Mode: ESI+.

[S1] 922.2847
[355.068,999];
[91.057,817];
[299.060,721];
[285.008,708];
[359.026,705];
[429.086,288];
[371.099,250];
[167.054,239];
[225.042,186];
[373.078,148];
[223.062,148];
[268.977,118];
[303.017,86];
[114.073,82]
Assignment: Reads as siloxane background ion. Confidence 0.95. Retention 5.9 min.

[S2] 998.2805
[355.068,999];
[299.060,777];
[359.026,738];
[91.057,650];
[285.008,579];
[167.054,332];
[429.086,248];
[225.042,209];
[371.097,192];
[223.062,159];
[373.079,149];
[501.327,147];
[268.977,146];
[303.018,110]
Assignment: Reads as siloxane background ion. Confidence 0.95. Retention 5.8 min.

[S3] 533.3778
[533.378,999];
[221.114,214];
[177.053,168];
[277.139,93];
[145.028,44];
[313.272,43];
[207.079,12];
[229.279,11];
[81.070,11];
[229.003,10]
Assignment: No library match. Tentative formulas, best first: C30H54NaO6+ (90% of fragment height). Low-mass fragments fit 81.070 C6H9+. Retention 5.9 min.

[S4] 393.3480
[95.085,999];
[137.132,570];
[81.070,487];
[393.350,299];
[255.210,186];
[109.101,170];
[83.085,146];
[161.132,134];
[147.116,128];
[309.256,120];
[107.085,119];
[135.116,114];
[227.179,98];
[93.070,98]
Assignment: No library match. Tentative formulas, best first: C29H45+ (91% of fragment height). Low-mass fragments fit 161.132 C12H17+, 147.116 C11H15+, 137.132 C10H17+, 135.116 C10H15+, 109.101 C8H13+, 107.085 C8H11+, 95.085 C7H11+, 93.070 C7H9+, 83.085 C6H11+, 81.070 C6H9+. Retention 5.9 min.

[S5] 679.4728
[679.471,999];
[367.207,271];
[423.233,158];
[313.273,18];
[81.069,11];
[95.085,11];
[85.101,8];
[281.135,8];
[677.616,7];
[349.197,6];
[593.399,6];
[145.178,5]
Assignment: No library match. Tentative formulas, best first: C37H68NaO9+ (91% of fragment height). Retention 5.7 min.

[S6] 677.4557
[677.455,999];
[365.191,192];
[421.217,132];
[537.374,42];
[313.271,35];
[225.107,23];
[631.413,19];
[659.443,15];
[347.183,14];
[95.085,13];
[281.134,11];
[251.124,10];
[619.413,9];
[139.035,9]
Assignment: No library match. Tentative formulas, best first: C37H66NaO9+ (92% of fragment height). Neutral losses: C2H6O to 631.413. Low-mass fragments fit 95.085 C7H11+. Retention 5.7 min.

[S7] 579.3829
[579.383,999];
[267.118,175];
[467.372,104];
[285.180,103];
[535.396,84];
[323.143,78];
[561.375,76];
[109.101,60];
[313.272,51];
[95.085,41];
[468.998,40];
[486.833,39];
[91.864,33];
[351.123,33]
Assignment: Best ion formula, uncertain: C31H56NaO8+. Retention 5.7 min.

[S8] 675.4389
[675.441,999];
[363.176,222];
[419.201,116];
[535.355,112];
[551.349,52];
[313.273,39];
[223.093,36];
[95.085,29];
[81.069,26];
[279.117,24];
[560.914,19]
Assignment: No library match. No confident formula. Low-mass fragments fit 95.085 C7H11+, 81.069 C6H9+. Retention 5.8 min.

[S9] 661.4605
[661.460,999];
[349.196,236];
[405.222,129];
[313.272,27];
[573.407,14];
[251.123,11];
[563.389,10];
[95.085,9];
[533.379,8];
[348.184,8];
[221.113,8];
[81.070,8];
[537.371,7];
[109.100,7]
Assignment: Likely formula C37H66O8 ([M+Na]+, ion C37H66NaO8+). Class: Fatty Acyls. Confidence 0.95. Retention 5.8 min.
Peak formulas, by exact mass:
  251.123 C12H20NaO4+
  313.272 C19H37O3+
  349.196 C18H30NaO5+
  405.222 C21H34NaO6+
  573.407 C33H58NaO6+
  661.460 C37H66NaO8+ (precursor)
Chance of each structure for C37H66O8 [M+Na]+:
  CCCCCCCCCCCCCCCC(=O)OCC(O)COC(=O)CC=CCC1C(O)CC(O)C1C=CC(O)CCCCC, p=17%
  CCCCCC(O)C=CC1C(O)CC(O)C1CC=CCC(=O)OCC(O)COC(=O)CCCCCCCCCCCCC(C)C, p=15%
  none of these, p=68%

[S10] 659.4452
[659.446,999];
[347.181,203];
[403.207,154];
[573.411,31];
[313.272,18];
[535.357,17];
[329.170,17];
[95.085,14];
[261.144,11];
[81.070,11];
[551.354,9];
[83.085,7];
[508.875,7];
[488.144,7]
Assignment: Likely formula C37H64O8 ([M+Na]+, ion C37H64NaO8+). Confidence 0.71. Retention 5.9 min.
Peak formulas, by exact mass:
  81.070 C6H9+
  95.085 C7H11+
  261.144 C14H22NaO3+
  313.272 C19H37O3+
  329.170 C18H26NaO4+
  347.181 C18H28NaO5+
  403.207 C21H32NaO6+
  535.357 C29H52NaO7+
  551.354 C31H51O8+
  573.411 C35H57O6+
  659.446 C37H64NaO8+ (precursor)

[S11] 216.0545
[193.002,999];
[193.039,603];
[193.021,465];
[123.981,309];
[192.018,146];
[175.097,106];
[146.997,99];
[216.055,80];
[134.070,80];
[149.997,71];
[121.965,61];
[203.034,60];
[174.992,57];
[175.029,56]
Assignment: Probably not a sample metabolite as such: iron adduct ion, FeC7H16N2O2+. Confidence 0.87. Retention 5.8 min.

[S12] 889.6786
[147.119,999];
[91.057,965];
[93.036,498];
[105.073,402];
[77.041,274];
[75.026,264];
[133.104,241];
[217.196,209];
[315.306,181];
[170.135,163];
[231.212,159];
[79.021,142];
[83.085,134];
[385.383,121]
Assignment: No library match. No confident formula. Low-mass fragments fit 83.085 C6H11+. Retention 5.9 min.

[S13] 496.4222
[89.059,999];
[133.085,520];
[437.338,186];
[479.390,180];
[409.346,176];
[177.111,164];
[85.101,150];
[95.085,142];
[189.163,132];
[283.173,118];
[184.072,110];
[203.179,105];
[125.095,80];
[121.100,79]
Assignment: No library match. No confident formula. Low-mass fragments fit 133.085 C6H13O3+, 125.095 C8H13O+, 121.100 C9H13+, 95.085 C7H11+, 89.059 C4H9O2+, 85.101 C6H13+. Often a marker: 133.085 (polyethylene glycol unit), 89.059 (polyethylene glycol unit); isomers are possible. Retention 5.7 min.

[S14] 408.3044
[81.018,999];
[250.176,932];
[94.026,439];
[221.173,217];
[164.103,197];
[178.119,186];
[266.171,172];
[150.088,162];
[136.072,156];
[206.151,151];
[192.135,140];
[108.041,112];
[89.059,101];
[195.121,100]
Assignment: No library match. No confident formula. Low-mass fragments fit 89.059 C4H9O2+. Retention 5.7 min.

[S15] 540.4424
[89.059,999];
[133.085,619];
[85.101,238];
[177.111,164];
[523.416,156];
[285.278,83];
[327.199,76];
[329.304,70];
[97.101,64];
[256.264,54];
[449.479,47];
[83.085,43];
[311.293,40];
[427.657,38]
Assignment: Tentatively CCCCCCCCCCCCCCOCCOCCOCCOCCOCCOCCOCCO or a related isomer (C28H58O8, [M+NH4]+). Confidence 0.51. Retention 5.7 min.
Peak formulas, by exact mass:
  83.085 C6H11+
  85.101 C6H13+
  97.101 C7H13+
  285.278 C18H37O2+
  327.199 C14H31O8+
  523.416 C28H59O8+
Chance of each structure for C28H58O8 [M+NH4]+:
  CCCCCCCCCCCCCCOCCOCCOCCOCCOCCOCCOCCO, p=51%
  none of these, p=49%

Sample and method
Sample origin: Cucumis melo
Acquired on: Q Exactive
Run details: material: seed radicle; treatment: TasA
Dataset: Bacterized roots 3 (missing samples)
Repository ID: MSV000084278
